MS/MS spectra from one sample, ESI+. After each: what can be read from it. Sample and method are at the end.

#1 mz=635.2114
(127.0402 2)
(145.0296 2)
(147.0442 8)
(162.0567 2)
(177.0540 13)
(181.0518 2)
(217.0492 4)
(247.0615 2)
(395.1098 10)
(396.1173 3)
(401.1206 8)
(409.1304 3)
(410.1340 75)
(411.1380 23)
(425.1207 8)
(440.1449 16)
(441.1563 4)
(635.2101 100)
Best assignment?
Likely formula C32H36O12 ([M+Na]+, ion C32H36NaO12+). Observed at 220 s.
Annotated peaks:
- m/z 147.0442 C9H7O2+
- m/z 177.0540 C10H9O3+
- m/z 217.0492 C12H9O4+
- m/z 395.1098 C20H20NaO7+
- m/z 441.1563 C24H25O8+
- m/z 635.2101 C32H36NaO12+ (precursor)

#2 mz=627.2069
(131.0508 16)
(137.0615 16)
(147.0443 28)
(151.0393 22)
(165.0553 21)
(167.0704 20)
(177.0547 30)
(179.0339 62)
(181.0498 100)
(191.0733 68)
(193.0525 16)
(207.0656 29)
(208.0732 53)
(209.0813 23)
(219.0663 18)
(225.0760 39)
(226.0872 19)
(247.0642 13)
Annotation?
Likely formula C32H34O13 ([M+H]+, ion C32H35O13+). Observed at 225 s.
Annotated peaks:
- m/z 147.0443 C9H7O2+
- m/z 151.0393 C8H7O3+
- m/z 165.0553 C9H9O3+
- m/z 167.0704 C9H11O3+
- m/z 177.0547 C10H9O3+
- m/z 179.0339 C9H7O4+
- m/z 181.0498 C9H9O4+
- m/z 207.0656 C11H11O4+
- m/z 208.0732 C11H12O4+•
- m/z 209.0813 C11H13O4+
- m/z 219.0663 C12H11O4+
- m/z 225.0760 C11H13O5+

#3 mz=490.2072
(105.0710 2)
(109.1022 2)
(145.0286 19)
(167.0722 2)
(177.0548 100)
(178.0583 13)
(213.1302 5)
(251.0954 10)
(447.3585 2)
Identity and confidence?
Tentative composition C25H32NO9+. Observed at 232 s.
Candidates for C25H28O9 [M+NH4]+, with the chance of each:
- C=CCc1ccc(OC2OC(COC(=O)C=Cc3ccc(O)c(OC)c3)C(O)C(O)C2O)cc1 (in silico) (0.13)
- not listed (0.87)
Annotated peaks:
- m/z 145.0286 C9H5O2+
- m/z 177.0548 C10H9O3+

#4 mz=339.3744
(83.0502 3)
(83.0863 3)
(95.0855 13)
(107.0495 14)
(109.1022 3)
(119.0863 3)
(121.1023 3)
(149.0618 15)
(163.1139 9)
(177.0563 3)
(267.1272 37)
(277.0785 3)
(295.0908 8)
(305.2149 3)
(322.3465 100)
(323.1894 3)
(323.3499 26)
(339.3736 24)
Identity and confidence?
Likely formula C22H46N2 ([M+H]+, ion C22H47N2+). Observed at 277 s.
Candidates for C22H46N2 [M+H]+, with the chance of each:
- N'-[(Z)-octadec-9-enyl]butane-1,4-diamine, CCCCCCCCC=CCCCCCCCCNCCCCN (0.07)
- CCCCCCCCC=CCCCCCCCCCNCCCN (in silico) (0.06)
- not listed (0.87)
Annotated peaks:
- m/z 95.0855 C7H11+
- m/z 322.3465 C22H44N+ loss of NH3
- m/z 339.3736 C22H47N2+ (precursor)

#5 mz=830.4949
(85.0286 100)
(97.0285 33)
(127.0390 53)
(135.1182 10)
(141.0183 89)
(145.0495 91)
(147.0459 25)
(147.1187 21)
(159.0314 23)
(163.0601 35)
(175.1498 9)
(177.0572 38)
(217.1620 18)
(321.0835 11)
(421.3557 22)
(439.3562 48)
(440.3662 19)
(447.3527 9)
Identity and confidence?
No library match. Formula: undetermined. Low-mass fragments fit 85.0286 C4H5O2+. Observed at 266 s.

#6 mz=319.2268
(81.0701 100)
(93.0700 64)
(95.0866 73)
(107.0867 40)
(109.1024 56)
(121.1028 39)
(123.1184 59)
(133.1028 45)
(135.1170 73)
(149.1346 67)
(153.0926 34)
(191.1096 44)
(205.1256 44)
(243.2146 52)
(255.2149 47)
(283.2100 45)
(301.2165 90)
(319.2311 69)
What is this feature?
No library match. Candidate ion formulas, none certain: C20H31O3+ 0.91. Assuming C20H31O3+: fragment formulas: 301.2165 C20H29O2+, 135.1170 C10H15+, 107.0867 C8H11+, 95.0866 C7H11+, 93.0700 C7H9+, 81.0701 C6H9+. Losses from the precursor: H2O to 301.2165. Observed at 270 s.

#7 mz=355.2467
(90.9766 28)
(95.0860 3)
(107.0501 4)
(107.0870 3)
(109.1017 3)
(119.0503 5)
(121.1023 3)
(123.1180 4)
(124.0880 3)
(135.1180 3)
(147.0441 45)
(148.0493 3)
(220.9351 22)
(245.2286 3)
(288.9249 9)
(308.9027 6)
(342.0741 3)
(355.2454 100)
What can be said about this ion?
Tentative composition C18H36NaO5+. Another ion of the same compound would help confirm this. Observed at 264 s.

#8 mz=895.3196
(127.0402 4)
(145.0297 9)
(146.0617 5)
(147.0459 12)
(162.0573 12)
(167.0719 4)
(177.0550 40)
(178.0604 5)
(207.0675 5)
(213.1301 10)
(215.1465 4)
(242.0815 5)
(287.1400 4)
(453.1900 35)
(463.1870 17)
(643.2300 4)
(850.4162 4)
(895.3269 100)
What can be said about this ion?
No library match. Formula: undetermined. Observed at 231 s.

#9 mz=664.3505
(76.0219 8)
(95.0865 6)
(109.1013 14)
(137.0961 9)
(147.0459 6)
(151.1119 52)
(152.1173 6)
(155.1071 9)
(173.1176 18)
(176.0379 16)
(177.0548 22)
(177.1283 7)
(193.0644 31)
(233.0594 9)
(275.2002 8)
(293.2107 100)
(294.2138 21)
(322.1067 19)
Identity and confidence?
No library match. Formula: undetermined. Low-mass fragments fit 109.1013 C8H13+, 95.0865 C7H11+. Observed at 227 s.

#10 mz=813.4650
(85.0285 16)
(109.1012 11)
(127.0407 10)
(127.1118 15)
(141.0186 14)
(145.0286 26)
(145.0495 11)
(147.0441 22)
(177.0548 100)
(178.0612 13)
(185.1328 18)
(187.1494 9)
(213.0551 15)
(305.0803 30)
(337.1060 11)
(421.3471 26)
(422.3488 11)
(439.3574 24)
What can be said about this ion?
Likely formula C42H68O15 ([M+H]+, ion C42H69O15+). Likely class: Steroids and steroid derivatives. Observed at 237 s.
Annotated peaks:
- m/z 85.0285 C4H5O2+
- m/z 109.1012 C8H13+
- m/z 127.1118 C8H15O+
- m/z 141.0186 C6H5O4+
- m/z 145.0286 C9H5O2+
- m/z 145.0495 C6H9O4+
- m/z 147.0441 C9H7O2+
- m/z 177.0548 C10H9O3+
- m/z 185.1328 C14H17+
- m/z 187.1494 C14H19+
- m/z 213.0551 C13H9O3+
- m/z 305.0803 C19H13O4+
- m/z 337.1060 C20H17O5+
- m/z 421.3471 C30H45O+
- m/z 439.3574 C30H47O2+

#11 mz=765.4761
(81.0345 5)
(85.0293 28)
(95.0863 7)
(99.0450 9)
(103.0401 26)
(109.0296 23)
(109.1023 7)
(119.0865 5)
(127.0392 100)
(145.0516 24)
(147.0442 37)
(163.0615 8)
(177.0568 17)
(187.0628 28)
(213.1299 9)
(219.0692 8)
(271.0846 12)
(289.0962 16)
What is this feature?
Likely formula C42H68O12 ([M+H]+, ion C42H69O12+). Observed at 273 s.
Annotated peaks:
- m/z 81.0345 C5H5O+
- m/z 85.0293 C4H5O2+
- m/z 95.0863 C7H11+
- m/z 99.0450 C5H7O2+
- m/z 103.0401 C4H7O3+
- m/z 109.1023 C8H13+
- m/z 119.0865 C9H11+
- m/z 127.0392 C6H7O3+
- m/z 147.0442 C9H7O2+

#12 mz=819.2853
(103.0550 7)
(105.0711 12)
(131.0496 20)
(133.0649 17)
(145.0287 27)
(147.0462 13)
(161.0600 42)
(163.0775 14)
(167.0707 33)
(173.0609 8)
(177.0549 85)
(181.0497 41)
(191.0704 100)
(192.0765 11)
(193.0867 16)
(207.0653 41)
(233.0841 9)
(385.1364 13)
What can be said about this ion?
Likely formula C43H46O16 ([M+H]+, ion C43H47O16+). Observed at 240 s.
Annotated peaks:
- m/z 103.0550 C8H7+
- m/z 131.0496 C9H7O+
- m/z 133.0649 C9H9O+
- m/z 145.0287 C9H5O2+
- m/z 161.0600 C10H9O2+
- m/z 167.0707 C9H11O3+
- m/z 173.0609 C11H9O2+
- m/z 177.0549 C10H9O3+
- m/z 181.0497 C9H9O4+
- m/z 191.0704 C11H11O3+
- m/z 193.0867 C11H13O3+
- m/z 207.0653 C11H11O4+
- m/z 385.1364 C14H25O12+

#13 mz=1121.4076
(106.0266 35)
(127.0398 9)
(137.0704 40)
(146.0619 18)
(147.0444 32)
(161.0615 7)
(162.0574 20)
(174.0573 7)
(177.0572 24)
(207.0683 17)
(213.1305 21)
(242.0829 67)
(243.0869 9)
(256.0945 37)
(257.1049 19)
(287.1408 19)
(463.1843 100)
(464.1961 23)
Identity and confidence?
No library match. Formula: undetermined. Low-mass fragments fit 127.0398 C6H7O3+. Observed at 237 s.

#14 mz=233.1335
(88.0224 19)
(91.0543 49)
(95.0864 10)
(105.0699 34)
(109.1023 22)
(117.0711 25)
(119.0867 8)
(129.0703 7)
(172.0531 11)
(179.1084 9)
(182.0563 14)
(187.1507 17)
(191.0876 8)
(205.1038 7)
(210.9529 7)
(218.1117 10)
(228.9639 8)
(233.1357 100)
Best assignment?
Possibly a dimer of the ion at 117.0711. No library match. Formula: undetermined. Losses from the precursor: C3H6 to 191.0876. Low-mass fragments fit 129.0703 C10H9+, 109.1023 C8H13+, 95.0864 C7H11+. Observed at 229 s.

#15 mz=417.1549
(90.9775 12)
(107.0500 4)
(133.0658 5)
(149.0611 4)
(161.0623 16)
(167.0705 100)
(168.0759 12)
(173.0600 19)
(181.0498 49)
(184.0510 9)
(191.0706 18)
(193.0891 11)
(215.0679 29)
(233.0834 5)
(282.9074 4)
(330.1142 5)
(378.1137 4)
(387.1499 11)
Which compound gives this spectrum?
Tentative composition C22H25O8+. This spectrum alone may not be enough to confirm it. Observed at 257 s.
Annotated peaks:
- m/z 107.0500 C7H7O+
- m/z 133.0658 C9H9O+
- m/z 167.0705 C9H11O3+
- m/z 173.0600 C11H9O2+
- m/z 181.0498 C9H9O4+
- m/z 191.0706 C11H11O3+

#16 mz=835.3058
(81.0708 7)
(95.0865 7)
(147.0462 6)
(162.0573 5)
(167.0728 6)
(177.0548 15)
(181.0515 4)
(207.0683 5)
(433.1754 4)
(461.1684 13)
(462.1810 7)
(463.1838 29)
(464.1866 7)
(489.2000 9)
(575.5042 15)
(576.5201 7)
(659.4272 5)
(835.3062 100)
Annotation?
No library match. Formula: undetermined. Low-mass fragments fit 95.0865 C7H11+, 81.0708 C6H9+. Observed at 232 s.

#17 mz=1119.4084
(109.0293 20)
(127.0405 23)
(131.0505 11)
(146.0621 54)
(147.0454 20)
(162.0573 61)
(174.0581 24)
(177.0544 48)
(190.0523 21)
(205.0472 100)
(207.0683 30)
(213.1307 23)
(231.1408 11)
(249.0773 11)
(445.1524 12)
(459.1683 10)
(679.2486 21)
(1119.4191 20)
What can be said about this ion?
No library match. Formula: undetermined. Low-mass fragments fit 109.0293 C6H5O2+. Observed at 218 s.

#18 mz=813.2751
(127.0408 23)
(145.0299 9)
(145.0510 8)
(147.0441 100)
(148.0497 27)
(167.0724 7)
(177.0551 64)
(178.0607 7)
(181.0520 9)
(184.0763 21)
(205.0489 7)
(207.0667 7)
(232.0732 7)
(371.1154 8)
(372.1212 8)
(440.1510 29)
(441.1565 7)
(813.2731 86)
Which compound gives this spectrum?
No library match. Formula: undetermined. Observed at 255 s.

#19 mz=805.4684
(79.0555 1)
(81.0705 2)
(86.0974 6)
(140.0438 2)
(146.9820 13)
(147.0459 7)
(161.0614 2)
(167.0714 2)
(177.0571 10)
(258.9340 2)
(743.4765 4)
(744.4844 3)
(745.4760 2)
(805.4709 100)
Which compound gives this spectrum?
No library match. Formula: undetermined. Low-mass fragments fit 86.0974 C5H12N+, 81.0705 C6H9+. Commonly read as 86.0974 (leucine or isoleucine immonium), though other structures fit. Observed at 278 s.

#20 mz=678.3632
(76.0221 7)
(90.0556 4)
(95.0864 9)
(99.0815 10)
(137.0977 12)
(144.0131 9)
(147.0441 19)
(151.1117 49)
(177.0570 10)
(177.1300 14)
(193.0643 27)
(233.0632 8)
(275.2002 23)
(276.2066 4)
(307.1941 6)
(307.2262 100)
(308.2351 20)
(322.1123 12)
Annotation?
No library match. Formula: undetermined. Low-mass fragments fit 99.0815 C6H11O+, 95.0864 C7H11+. Observed at 253 s.

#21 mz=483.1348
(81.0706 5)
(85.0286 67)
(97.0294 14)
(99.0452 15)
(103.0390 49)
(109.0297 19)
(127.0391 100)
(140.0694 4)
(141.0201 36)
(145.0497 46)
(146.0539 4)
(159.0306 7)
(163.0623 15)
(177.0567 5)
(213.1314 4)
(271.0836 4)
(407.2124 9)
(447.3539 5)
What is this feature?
Tentative composition C18H27O15+. Observed at 272 s.
Annotated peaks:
- m/z 81.0706 C6H9+
- m/z 85.0286 C4H5O2+
- m/z 97.0294 C5H5O2+
- m/z 99.0452 C5H7O2+
- m/z 103.0390 C4H7O3+
- m/z 127.0391 C6H7O3+
- m/z 145.0497 C6H9O4+

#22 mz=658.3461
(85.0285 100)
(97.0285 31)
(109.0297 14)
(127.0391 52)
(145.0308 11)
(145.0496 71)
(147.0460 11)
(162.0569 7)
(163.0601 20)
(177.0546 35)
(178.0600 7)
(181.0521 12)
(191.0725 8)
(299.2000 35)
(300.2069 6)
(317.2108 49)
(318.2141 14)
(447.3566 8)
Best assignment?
Likely formula C32H48O13 ([M+NH4]+, ion C32H52NO13+). Observed at 218 s.
Annotated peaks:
- m/z 85.0285 C4H5O2+
- m/z 97.0285 C5H5O2+
- m/z 127.0391 C6H7O3+
- m/z 145.0496 C6H9O4+
- m/z 163.0601 C6H11O5+
- m/z 177.0546 C10H9O3+
- m/z 181.0521 C12H7NO+•
- m/z 299.2000 C20H27O2+
- m/z 317.2108 C20H29O3+

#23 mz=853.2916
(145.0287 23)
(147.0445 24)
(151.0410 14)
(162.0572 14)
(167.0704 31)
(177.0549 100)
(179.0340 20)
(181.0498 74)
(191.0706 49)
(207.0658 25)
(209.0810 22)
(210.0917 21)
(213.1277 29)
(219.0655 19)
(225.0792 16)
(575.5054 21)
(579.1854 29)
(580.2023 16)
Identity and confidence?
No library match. Formula: undetermined. Observed at 225 s.

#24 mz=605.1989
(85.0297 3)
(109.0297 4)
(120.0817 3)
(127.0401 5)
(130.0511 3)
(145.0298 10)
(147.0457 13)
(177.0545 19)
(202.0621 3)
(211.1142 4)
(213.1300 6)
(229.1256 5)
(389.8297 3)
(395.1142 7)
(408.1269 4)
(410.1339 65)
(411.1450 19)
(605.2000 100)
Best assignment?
Tentative composition C31H34NaO11+. Observed at 222 s.
Candidates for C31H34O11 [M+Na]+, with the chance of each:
- buddlenol A, COc1cc(C(O)C(CO)Oc2c(OC)cc(C3Oc4c(OC)cc(C=CC=O)cc4C3CO)cc2OC)ccc1O (0.34)
- not listed (0.66)
Annotated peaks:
- m/z 127.0401 C6H7O3+
- m/z 177.0545 C10H9O3+
- m/z 395.1142 C22H19O7+
- m/z 411.1450 C23H23O7+
- m/z 605.2000 C31H34NaO11+ (precursor)

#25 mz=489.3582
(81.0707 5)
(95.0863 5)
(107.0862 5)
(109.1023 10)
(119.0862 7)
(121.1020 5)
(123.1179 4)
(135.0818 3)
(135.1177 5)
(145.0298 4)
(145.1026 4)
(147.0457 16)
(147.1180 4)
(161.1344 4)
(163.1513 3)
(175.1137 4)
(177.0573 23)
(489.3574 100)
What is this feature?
Tentative composition C30H49O5+. A better scan would help confirm this. Observed at 263 s.

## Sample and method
Organism or sample type: Zea mays with Bacillus subtilis
Acquired on: Q-Exactive
Preparation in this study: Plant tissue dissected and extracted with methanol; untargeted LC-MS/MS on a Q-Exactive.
Run details: extract: methanol; material: corn plant tissue; treatment: Bacillus subtilis inoculation
Project: Corn-Bacillus Interaction V
Repository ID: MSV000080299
